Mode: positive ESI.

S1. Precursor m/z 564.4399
(81.0701 0.046) "C6H9+";(83.0857 0.039);(86.0965 0.193) "C5H12N+";(95.0855 0.051) "C7H11+";(97.1011 0.028);(104.1070 1.000) "C5H14NO+";(109.1012 0.022);(121.1013 0.027);(124.9998 0.106) "C2H6O4P+";(135.1167 0.023);(184.0734 0.150) "C5H15NO4P+";(265.2527 0.030);(339.2899 0.029);(413.2200 0.037);(414.2239 0.026);(415.2162 0.033);(564.4388 0.237) "C30H63NO6P+ (precursor)"
Which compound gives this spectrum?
Likely formula C30H62NO6P ([M+H]+, ion C30H63NO6P+). Likely class: Glycerophospholipids. Confidence 0.91. Retention 10.5 min.

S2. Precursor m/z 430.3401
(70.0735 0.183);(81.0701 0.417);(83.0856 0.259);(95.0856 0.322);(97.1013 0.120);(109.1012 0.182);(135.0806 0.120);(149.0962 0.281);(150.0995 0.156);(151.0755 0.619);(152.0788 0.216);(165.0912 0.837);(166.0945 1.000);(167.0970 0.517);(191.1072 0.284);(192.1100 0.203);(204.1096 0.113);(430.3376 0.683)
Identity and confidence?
By mass alone: 165.0912 C10H13O2+, 151.0755 C9H11O2+, 149.0962 C10H13O+, 135.0806 C9H11O+, 109.1012 C8H13+, 97.1013 C7H13+, 95.0856 C7H11+, 83.0856 C6H11+, 81.0701 C6H9+. No confident formula. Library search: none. Retention 11.0 min.

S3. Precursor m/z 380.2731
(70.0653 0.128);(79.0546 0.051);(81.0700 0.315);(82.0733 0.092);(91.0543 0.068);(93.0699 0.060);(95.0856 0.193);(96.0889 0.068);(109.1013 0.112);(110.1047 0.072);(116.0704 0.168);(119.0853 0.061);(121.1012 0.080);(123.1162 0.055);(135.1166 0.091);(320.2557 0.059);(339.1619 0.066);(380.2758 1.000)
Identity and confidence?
By mass alone: 119.0853 C9H11+, 116.0704 C5H10NO2+, 109.1013 C8H13+, 95.0856 C7H11+, 93.0699 C7H9+, 91.0543 C7H7+, 81.0700 C6H9+, 79.0546 C6H7+, 70.0653 C4H8N+. Often a marker: 91.0543 (benzyl or tropylium), 70.0653 (proline immonium); isomers are possible. No confident formula. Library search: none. Retention 10.9 min.

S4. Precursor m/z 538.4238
(86.0965 0.151) "C5H12N+";(98.9842 0.026);(104.1070 1.000) "C5H14NO+";(125.0000 0.097) "C2H6O4P+";(184.0732 0.142) "C5H15NO4P+";(538.4228 0.209) "C28H61NO6P+ (precursor)"
What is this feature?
Likely formula C28H60NO6P ([M+H]+, ion C28H61NO6P+). Likely class: Glycerophospholipids. Confidence 0.88. Retention 10.3 min.

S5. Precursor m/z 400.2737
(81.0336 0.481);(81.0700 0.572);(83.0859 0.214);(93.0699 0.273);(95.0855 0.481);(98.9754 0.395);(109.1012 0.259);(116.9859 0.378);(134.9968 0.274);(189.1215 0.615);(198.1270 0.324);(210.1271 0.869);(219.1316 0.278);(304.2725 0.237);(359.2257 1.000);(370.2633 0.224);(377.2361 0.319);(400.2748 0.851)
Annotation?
Mass differences fit CH2O to 370.2633. By mass alone: 109.1012 C8H13+, 95.0855 C7H11+, 93.0699 C7H9+, 83.0859 C6H11+, 81.0700 C6H9+, 81.0336 C5H5O+. No confident formula. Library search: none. Retention 10.7 min.

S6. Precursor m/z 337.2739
(79.0544 0.406) "C6H7+";(81.0337 0.094) "C5H5O+";(81.0701 1.000) "C6H9+";(83.0857 0.203) "C6H11+";(91.0543 0.249) "C7H7+";(93.0699 0.521) "C7H9+";(95.0856 0.886) "C7H11+";(97.1012 0.144) "C7H13+";(105.0699 0.175) "C8H9+";(107.0855 0.325) "C8H11+";(109.1012 0.378) "C8H13+";(119.0855 0.190) "C9H11+";(121.1012 0.403);(123.1168 0.146);(133.1011 0.184);(135.1168 0.226);(147.1167 0.120) "C11H15+";(277.2527 0.115) "C19H33O+"
Identity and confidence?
Likely formula C21H38O4 ([M+H-H2O]+, ion C21H37O3+). Confidence 0.87. Retention 10.4 min.

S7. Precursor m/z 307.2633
(79.0544 0.125) "C6H7+";(81.0700 0.821) "C6H9+";(83.0857 0.094) "C6H11+";(93.0696 0.117) "C7H9+";(95.0855 1.000) "C7H11+";(97.1011 0.070) "C7H13+";(107.0854 0.128) "C8H11+";(109.1011 0.495) "C8H13+";(119.0853 0.059) "C9H11+";(121.1013 0.090);(123.1168 0.194);(133.1010 0.058);(135.1168 0.097);(137.1322 0.085) "C10H17+";(149.1328 0.049) "C11H17+";(187.1479 0.062);(289.2508 0.049);(307.2624 0.236) "C20H35O2+ (precursor)"
What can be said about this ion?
Likely formula C20H34O2 ([M+H]+, ion C20H35O2+). Likely class: Fatty Acyls. Confidence 0.95. Retention 11.2 min.

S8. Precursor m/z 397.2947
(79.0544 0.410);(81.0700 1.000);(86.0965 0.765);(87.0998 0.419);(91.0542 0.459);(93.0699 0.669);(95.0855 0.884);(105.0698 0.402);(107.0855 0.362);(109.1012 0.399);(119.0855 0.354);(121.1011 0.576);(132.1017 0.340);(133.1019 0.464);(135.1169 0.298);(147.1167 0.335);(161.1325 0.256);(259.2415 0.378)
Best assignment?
By mass alone: 161.1325 C12H17+, 147.1167 C11H15+, 132.1017 C6H14NO2+, 119.0855 C9H11+, 109.1012 C8H13+, 107.0855 C8H11+, 105.0698 C8H9+, 95.0855 C7H11+, 93.0699 C7H9+, 91.0542 C7H7+, 86.0965 C5H12N+, 81.0700 C6H9+, 79.0544 C6H7+. Often a marker: 91.0542 (benzyl or tropylium), 86.0965 (leucine or isoleucine immonium); isomers are possible. No confident formula. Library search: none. Retention 10.5 min.

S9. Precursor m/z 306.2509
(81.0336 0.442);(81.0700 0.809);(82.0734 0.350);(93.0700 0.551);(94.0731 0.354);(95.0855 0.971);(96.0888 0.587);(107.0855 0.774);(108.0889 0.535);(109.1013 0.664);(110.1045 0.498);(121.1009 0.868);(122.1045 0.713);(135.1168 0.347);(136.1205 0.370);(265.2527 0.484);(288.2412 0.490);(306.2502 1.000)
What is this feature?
Mass differences fit H2O to 288.2412. By mass alone: 109.1013 C8H13+, 95.0855 C7H11+, 93.0700 C7H9+, 81.0700 C6H9+, 81.0336 C5H5O+. No confident formula. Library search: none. Retention 10.7 min.

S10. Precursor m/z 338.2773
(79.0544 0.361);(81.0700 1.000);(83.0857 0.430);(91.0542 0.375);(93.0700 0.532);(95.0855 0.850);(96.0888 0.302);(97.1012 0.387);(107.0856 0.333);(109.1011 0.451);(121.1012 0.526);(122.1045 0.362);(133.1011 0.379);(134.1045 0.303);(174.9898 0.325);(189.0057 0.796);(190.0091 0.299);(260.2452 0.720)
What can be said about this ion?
By mass alone: 109.1011 C8H13+, 107.0856 C8H11+, 97.1012 C7H13+, 95.0855 C7H11+, 93.0700 C7H9+, 91.0542 C7H7+, 83.0857 C6H11+, 81.0700 C6H9+, 79.0544 C6H7+. Often a marker: 91.0542 (benzyl or tropylium); isomers are possible. No confident formula. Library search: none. Retention 10.5 min.

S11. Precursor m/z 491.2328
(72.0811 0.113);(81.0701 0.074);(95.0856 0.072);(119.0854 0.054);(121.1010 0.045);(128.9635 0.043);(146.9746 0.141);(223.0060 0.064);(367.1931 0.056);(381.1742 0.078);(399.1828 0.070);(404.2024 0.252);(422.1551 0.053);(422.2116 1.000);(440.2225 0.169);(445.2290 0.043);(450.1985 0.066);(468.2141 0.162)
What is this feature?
By mass alone: 119.0854 C9H11+, 95.0856 C7H11+, 81.0701 C6H9+, 72.0811 C4H10N+. Ranked ion formulas (unconfirmed): C24H35N4O5S+ (80% of fragment height). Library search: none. Retention 10.9 min.

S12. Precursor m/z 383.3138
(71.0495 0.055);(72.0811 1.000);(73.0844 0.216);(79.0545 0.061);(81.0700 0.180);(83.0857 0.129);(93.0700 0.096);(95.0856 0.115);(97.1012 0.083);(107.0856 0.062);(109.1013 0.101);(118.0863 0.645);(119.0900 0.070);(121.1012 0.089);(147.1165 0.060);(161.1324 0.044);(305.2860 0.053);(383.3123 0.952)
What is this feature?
By mass alone: 147.1165 C11H15+, 118.0863 C5H12NO2+, 109.1013 C8H13+, 107.0856 C8H11+, 97.1012 C7H13+, 95.0856 C7H11+, 93.0700 C7H9+, 83.0857 C6H11+, 81.0700 C6H9+, 79.0545 C6H7+, 72.0811 C4H10N+, 71.0495 C4H7O+. No confident formula. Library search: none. Retention 11.0 min.

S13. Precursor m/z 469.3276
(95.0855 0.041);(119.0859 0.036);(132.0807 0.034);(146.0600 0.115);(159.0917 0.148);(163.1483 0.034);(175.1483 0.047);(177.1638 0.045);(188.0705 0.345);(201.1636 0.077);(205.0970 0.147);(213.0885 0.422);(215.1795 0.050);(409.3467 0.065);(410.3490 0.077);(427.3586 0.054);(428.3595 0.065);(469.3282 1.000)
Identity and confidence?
By mass alone: 163.1483 C12H19+, 159.0917 C10H11N2+, 132.0807 C9H10N+, 119.0859 C9H11+, 95.0855 C7H11+. Often a marker: 159.0917 (tryptophan immonium); isomers are possible. No confident formula. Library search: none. Retention 11.0 min.

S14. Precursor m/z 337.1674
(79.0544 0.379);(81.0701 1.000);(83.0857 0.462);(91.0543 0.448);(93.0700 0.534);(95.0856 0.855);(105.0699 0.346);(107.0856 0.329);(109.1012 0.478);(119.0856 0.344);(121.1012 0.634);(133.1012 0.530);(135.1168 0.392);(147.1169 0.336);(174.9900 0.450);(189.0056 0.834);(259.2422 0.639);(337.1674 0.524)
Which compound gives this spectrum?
Likely metal adduct ion. A better scan would help confirm this. Confidence 0.86. Retention 10.5 min.

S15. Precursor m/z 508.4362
(81.0701 0.063) "C6H9+";(83.0857 0.092) "C6H11+";(95.0855 0.084) "C7H11+";(97.1011 0.059) "C7H13+";(107.0860 0.030);(137.0957 0.032);(149.0962 0.100) "C10H13O+";(163.1120 0.055) "C11H15O+";(165.0911 1.000) "C10H13O2+";(177.0911 0.069) "C11H13O2+";(191.1068 0.070) "C12H15O2+";(203.1067 0.041) "C13H15O2+";(205.1227 0.142) "C13H17O2+";(227.1429 0.035);(337.2534 0.045);(345.2786 0.039);(399.3670 0.035);(427.3570 0.892) "C29H47O2+"
Best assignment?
Likely formula C31H54O4 ([M+NH4]+, ion C31H58NO4+). Likely class: Prenol lipids. Confidence 0.85. Retention 11.0 min.

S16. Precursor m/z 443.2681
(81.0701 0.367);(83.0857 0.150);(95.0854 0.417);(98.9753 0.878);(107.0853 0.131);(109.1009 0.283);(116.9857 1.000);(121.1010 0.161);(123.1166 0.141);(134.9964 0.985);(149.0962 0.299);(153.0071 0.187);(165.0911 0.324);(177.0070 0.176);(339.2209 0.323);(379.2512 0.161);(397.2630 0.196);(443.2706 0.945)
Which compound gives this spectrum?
Mass differences fit CH2O2 to 397.2630, CH2O2 + H2O to 379.2512. By mass alone: 165.0911 C10H13O2+, 149.0962 C10H13O+, 109.1009 C8H13+, 107.0853 C8H11+, 95.0854 C7H11+, 83.0857 C6H11+, 81.0701 C6H9+. No confident formula. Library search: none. Retention 11.2 min.

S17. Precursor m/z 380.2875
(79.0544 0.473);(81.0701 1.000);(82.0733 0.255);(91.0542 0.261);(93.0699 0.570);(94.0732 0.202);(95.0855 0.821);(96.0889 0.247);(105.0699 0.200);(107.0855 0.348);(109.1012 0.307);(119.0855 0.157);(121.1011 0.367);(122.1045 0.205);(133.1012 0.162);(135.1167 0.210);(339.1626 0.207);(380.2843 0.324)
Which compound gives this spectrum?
By mass alone: 119.0855 C9H11+, 109.1012 C8H13+, 107.0855 C8H11+, 105.0699 C8H9+, 95.0855 C7H11+, 93.0699 C7H9+, 91.0542 C7H7+, 81.0701 C6H9+, 79.0544 C6H7+. Often a marker: 91.0542 (benzyl or tropylium); isomers are possible. No confident formula. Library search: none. Retention 10.5 min.

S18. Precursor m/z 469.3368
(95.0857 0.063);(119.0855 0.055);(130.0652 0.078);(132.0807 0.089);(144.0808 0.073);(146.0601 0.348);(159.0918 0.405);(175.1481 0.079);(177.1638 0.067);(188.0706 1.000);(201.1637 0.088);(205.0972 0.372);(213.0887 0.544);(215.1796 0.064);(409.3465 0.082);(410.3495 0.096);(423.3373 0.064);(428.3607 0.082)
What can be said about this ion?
By mass alone: 159.0918 C10H11N2+, 144.0808 C10H10N+, 132.0807 C9H10N+, 130.0652 C9H8N+, 119.0855 C9H11+, 95.0857 C7H11+. Often a marker: 159.0918 (tryptophan immonium); isomers are possible. No confident formula. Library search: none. Retention 11.0 min.

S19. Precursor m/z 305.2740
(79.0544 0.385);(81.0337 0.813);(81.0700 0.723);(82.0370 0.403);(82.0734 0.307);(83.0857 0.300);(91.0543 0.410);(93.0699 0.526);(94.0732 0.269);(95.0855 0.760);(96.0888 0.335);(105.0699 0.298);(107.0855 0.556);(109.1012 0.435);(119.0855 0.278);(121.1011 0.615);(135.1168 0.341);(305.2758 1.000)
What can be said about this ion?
By mass alone: 105.0699 C8H9+, 95.0855 C7H11+, 93.0699 C7H9+, 91.0543 C7H7+, 83.0857 C6H11+, 81.0700 C6H9+, 81.0337 C5H5O+, 79.0544 C6H7+. Often a marker: 91.0543 (benzyl or tropylium); isomers are possible. No confident formula. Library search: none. Retention 10.6 min.

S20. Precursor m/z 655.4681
(81.0701 0.115) "C6H9+";(108.0806 0.153) "C7H10N+";(126.0916 0.091) "C7H12NO+";(148.1120 0.448) "C10H14N+";(150.0914 0.168) "C9H12NO+";(166.0860 0.200) "C9H12NO2+";(168.1018 0.416) "C9H14NO2+";(190.1225 0.092) "C12H16NO+";(192.1018 1.000) "C11H14NO2+";(208.1333 0.319) "C12H18NO2+";(210.1136 0.202);(252.1231 0.343) "C13H18NO4+";(293.1859 0.404) "C16H25N2O3+";(333.2180 0.099) "C19H29N2O3+";(410.3406 0.118) "C28H44NO+";(452.3527 0.335) "C30H46NO2+";(470.3628 0.253) "C30H48NO3+";(577.4377 0.115) "C37H57N2O3+"
Annotation?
Likely formula C39H62N2O6 ([M+H]+, ion C39H63N2O6+). Likely class: Steroids and steroid derivatives. Confidence 0.80. Retention 10.9 min.
Ranked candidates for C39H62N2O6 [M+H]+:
CNC(=O)CCC1CC(C)C2C(O1)C(O)C1(C)C3CCC4C(C)(C)C(OC5CN(C(=O)CC6CC6)CCO5)CCC45CC35CCC21C (0.22)
CC(=O)NCCC1CC(C)C2C(O1)C(O)C1(C)C3CCC4C(C)(C)C(OC5CN(C(=O)CC6CC6)CCO5)CCC45CC35CCC21C (0.03)
CCCCCCCCCCCCCCCC(=O)OC1COCC2OC(CC(=O)NC3CCC3)CCC2N(C(=O)Cc2ccccc2)C1 (in silico) (0.03)
not listed (0.72)

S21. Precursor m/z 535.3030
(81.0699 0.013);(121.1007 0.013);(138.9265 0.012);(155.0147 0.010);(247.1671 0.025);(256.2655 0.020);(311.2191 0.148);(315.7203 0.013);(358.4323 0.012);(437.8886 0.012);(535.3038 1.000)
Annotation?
By mass alone: 81.0699 C6H9+. No confident formula. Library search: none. Retention 10.8 min.

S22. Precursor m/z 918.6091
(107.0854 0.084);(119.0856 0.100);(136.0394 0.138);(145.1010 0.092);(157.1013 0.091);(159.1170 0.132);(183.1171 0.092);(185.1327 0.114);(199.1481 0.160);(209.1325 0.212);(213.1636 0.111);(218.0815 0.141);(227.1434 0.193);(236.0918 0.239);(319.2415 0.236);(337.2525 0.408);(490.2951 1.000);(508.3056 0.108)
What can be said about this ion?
By mass alone: 159.1170 C12H15+, 157.1013 C12H13+, 145.1010 C11H13+, 119.0856 C9H11+, 107.0854 C8H11+. No confident formula. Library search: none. Retention 11.0 min.

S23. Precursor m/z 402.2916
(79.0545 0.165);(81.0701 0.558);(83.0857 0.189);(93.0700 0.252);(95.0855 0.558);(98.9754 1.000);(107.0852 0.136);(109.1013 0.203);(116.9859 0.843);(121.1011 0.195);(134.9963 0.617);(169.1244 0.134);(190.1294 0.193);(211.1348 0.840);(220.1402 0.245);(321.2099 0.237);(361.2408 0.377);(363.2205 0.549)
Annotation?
By mass alone: 109.1013 C8H13+, 107.0852 C8H11+, 95.0855 C7H11+, 93.0700 C7H9+, 83.0857 C6H11+, 81.0701 C6H9+, 79.0545 C6H7+. No confident formula. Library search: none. Retention 10.4 min.

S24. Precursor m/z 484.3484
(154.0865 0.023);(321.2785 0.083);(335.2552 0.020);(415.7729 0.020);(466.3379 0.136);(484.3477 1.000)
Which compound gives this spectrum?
Mass differences fit H2O to 466.3379. Ranked ion formulas (unconfirmed): C23H50NO9+ (74% of fragment height). If right, neutral C23H49NO9, [M+H]+. Under C23H50NO9+: peaks explained: 466.3379 C23H48NO8+, 321.2785 C21H37O2+, 154.0865 C8H12NO2+. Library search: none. Retention 11.0 min.

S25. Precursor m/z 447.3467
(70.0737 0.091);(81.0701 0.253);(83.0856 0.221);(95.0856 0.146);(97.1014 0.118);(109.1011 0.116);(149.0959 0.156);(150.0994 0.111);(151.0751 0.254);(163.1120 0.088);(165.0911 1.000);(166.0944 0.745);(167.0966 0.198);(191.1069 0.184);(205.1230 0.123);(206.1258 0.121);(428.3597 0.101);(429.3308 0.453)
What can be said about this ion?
By mass alone: 165.0911 C10H13O2+, 163.1120 C11H15O+, 149.0959 C10H13O+, 109.1011 C8H13+, 97.1014 C7H13+, 95.0856 C7H11+, 83.0856 C6H11+, 81.0701 C6H9+. No confident formula. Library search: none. Retention 11.0 min.

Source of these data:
Organisms in the study include: Homo sapiens, Solanum lycopersicum
Mass spectrometer: Q Exactive
Study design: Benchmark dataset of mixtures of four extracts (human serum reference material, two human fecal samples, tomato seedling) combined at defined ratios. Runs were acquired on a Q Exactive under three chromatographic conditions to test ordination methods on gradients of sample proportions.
Group: mixture percent fecal 1_fecal 2_tomato_serum: 100_0_0_0
Extract: 70/30 methanol/water, SPE
Material: human fecal extract
Method: C18 chromatography, positive mode, Q Exactive
Project: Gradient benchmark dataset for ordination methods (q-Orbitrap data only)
